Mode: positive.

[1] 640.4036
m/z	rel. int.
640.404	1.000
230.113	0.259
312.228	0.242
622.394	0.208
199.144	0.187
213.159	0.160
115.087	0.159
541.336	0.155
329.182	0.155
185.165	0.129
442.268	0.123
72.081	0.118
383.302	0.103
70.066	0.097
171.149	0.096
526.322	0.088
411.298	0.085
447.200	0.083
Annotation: Best ion formula, uncertain: C30H54N7O8+. (p = 0.64). Eluted at 5.3 min.
Assigned peaks: 70.066: C4H8N+; 72.081: C4H10N+; 115.087: C5H11N2O+; 171.149: C9H19N2O+; 185.165: C10H21N2O+; 199.144: C10H19N2O2+; 213.159: C11H21N2O2+; 230.113: C9H16N3O4+; 312.228: C16H30N3O3+; 329.182: C14H25N4O5+; 383.302: C20H39N4O3+; 526.322: C25H44N5O7+; 541.336: C25H45N6O7+ (C5H9NO lost); 622.394: C30H52N7O7+ (H2O lost); 640.404: C30H54N7O8+ (precursor)

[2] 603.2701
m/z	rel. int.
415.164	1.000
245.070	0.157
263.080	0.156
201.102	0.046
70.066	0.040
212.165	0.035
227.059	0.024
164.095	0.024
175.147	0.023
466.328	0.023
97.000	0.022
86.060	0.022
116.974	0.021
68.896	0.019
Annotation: Tentative formulas, best first: C34H39N2O8+ (score 0.11, explains 79%). Eluted at 5.2 min.

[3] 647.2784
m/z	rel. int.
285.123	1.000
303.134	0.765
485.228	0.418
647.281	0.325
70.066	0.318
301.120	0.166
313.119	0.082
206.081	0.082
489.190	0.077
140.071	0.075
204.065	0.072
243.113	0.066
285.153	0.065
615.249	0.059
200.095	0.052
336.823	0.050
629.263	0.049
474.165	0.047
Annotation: Precursor loses C6H10O5 to 485.228. Small ions: 70.066 C4H8N+. Possible markers: 70.066 (proline immonium). Eluted at 5.4 min.

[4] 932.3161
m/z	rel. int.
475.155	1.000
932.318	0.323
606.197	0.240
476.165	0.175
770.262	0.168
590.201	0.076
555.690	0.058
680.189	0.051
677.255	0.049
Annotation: Best ion formula, uncertain: C42H55NNaO21+. This ion alone may not settle the call. (p = 0.59). Eluted at 5.4 min.
Assigned peaks: 475.155: C31H23O5+; 476.165: C34H22NO2+; 677.255: C35H42NaO12+; 770.262: C36H45NNaO16+; 932.318: C42H55NNaO21+ (precursor)

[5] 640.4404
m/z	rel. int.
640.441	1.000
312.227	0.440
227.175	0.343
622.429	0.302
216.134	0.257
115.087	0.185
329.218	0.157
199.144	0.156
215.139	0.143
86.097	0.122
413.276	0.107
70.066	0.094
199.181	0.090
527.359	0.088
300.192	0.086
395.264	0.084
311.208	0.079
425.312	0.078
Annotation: Precursor loses H2O to 622.429. Small ions: 115.087 C5H11N2O+, 86.097 C5H12N+, 70.066 C4H8N+. Possible markers: 86.097 (leucine or isoleucine immonium), 70.066 (proline immonium). Eluted at 5.6 min.

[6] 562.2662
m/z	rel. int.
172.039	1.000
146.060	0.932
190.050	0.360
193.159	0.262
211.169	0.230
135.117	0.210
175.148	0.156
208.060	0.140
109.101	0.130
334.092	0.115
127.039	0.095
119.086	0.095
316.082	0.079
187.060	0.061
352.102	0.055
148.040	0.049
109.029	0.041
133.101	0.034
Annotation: Tentative formulas, best first: C29H40NO10+ (score 0.34, explains 100%). Small ions: 135.117 C10H15+, 127.039 C6H7O3+, 119.086 C9H11+, 109.101 C8H13+. Eluted at 5.4 min.

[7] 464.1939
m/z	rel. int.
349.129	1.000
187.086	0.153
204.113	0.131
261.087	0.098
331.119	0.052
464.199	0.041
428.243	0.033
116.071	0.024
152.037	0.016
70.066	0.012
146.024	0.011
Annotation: Unknown. Eluted at 5.4 min.

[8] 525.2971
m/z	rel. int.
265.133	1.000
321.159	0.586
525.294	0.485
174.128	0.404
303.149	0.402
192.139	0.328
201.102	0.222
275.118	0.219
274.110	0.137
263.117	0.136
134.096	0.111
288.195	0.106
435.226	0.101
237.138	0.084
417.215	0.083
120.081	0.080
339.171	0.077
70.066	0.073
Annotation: Tentative formulas, best first: C30H41N2O6+ (score 0.19, explains 90%). Small ions: 174.128 C12H16N+, 134.096 C9H12N+, 120.081 C8H10N+, 70.066 C4H8N+. Eluted at 5.0 min.

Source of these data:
Species: Indigofera tinctoria
Instrument: Orbitrap Fusion
Setting: botanical garden, adult live plants
Study: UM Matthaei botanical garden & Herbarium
